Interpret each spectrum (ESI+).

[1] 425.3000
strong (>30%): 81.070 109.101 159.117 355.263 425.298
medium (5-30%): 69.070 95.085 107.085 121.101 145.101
Low-mass fragments fit 159.117 C12H15+, 145.101 C11H13+, 121.101 C9H13+, 109.101 C8H13+, 107.085 C8H11+, 95.085 C7H11+, 81.070 C6H9+, 69.070 C5H9+. No confident formula. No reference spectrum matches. It comes off at 4.3 min.

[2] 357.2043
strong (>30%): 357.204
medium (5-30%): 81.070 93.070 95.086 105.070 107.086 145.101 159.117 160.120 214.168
Ion formula probably C20H30NaO4+. It comes off at 4.4 min.
Peaks:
357.204: precursor
159.117: C12H15+
145.101: C11H13+
107.086: C8H11+
105.070: C8H9+
95.086: C7H11+
93.070: C7H9+
81.070: C6H9+
Candidates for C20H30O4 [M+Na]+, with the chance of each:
CC12CCC(O)CC1=CCC1C2CCC2(C)C1CCC2(O)C(=O)O (11%)
other (89%)

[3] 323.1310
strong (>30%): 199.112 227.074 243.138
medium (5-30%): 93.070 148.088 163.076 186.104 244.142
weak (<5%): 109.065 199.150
Formula candidates: C17H23O4S+ 0.88. If right, neutral C17H22O4S, [M+H]+. Under C17H23O4S+: fragments: 243.138 C16H19O2+, 227.074 C11H15O3S+, 199.112 C14H15O+, 163.076 C10H11O2+, 109.065 C7H9O+, 93.070 C7H9+. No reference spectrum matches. It comes off at 4.4 min.

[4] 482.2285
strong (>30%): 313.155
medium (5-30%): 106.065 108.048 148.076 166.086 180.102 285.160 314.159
Low-mass fragments fit 106.065 C7H8N+. Formula candidates: C26H32N3O6+ 0.35. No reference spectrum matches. It comes off at 4.3 min.

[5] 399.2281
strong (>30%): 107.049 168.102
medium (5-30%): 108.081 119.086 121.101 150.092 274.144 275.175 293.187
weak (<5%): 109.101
C23H31N2O4+; most likely C23H30N2O4 as [M+H]+. No structure assigned. It comes off at 4.3 min.
Peaks:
293.187: C16H25N2O3+
275.175: C16H23N2O2+
274.144: C16H20NO3+
168.102: C9H14NO2+
150.092: C9H12NO+
121.101: C9H13+
119.086: C9H11+
109.101: C8H13+
108.081: C7H10N+
107.049: C7H7O+

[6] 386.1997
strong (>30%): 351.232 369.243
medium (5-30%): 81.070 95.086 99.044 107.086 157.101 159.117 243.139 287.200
Low-mass fragments fit 159.117 C12H15+, 157.101 C12H13+, 107.086 C8H11+, 99.044 C5H7O2+, 95.086 C7H11+, 81.070 C6H9+. No confident formula. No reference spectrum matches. It comes off at 4.4 min.

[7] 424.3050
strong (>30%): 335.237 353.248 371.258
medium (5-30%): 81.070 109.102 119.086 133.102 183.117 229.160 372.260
Likely 3-Dehydrocholic acid, CC(CCC(=O)O)C1CCC2C3C(O)CC4CC(=O)CCC4(C)C3CC(O)C12C or a close isomer (C24H38O5, [M+NH4]+). Likely class: Steroids and steroid derivatives. It comes off at 4.4 min.
Peaks:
371.258: C24H35O3+ (2 H2O + NH3 lost)
353.248: C24H33O2+ (H9NO3 lost)
335.237: C24H31O+ (H11NO4 lost)
229.160: C16H21O+
183.117: C14H15+
133.102: C10H13+
119.086: C9H11+
109.102: C8H13+
81.070: C6H9+
Candidates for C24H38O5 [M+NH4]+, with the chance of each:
3-Dehydrocholic acid, CC(CCC(=O)O)C1CCC2C3C(O)CC4CC(=O)CCC4(C)C3CC(O)C12C (37%)
other (63%)

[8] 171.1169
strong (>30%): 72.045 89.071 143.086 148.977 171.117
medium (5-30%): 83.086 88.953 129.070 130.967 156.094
The ion is C13H15+. This scan alone may not settle the call. It comes off at 4.4 min.

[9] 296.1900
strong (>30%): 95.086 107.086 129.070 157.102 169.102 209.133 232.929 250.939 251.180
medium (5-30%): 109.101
Low-mass fragments fit 109.101 C8H13+, 107.086 C8H11+, 95.086 C7H11+. No confident formula. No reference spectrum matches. It comes off at 4.3 min.

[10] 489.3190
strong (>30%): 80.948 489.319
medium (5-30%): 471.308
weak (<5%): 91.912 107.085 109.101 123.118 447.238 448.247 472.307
Ion formula probably C27H46NaO6+. This scan alone may not settle the call. It comes off at 4.4 min.

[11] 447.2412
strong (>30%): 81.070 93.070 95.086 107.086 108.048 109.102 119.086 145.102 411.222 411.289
Precursor loses 2 H2O to 411.222. Low-mass fragments fit 145.102 C11H13+, 119.086 C9H11+, 109.102 C8H13+, 107.086 C8H11+, 95.086 C7H11+, 93.070 C7H9+, 81.070 C6H9+. No confident formula. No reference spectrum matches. It comes off at 4.4 min.

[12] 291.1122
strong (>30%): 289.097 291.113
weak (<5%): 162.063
Ion formula probably C18H15N2O2+. This scan alone may not settle the call. It comes off at 4.4 min.

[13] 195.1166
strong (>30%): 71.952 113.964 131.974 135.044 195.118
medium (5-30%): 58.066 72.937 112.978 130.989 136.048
The ion is C15H15+. Another ion of the same compound would help confirm this. Much of the strong signal is not assigned to this ion. It comes off at 4.4 min.

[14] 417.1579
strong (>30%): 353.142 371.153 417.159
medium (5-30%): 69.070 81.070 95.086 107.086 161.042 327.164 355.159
Precursor loses CH2O2 to 371.153, CH2O2 + H2O to 353.142. Low-mass fragments fit 107.086 C8H11+, 95.086 C7H11+, 81.070 C6H9+, 69.070 C5H9+. Formula candidates: C19H29O8S+ 0.44; C20H25N4O4S+ 0.10. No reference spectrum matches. It comes off at 4.4 min.

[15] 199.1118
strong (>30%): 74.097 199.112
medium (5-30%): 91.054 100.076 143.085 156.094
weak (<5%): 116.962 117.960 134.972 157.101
The ion is C14H15O+. This scan alone may not settle the call. It comes off at 4.4 min.

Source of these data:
Organism or sample type: Rattus norvegicus
MS platform: Q Exactive
Preparation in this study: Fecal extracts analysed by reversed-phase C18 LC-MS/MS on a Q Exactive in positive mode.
Treatment: prebiotic diet
Setting: chronic disruption of rhythms
Material: feces
Dataset: ONR Primary - Rat - fecal
MassIVE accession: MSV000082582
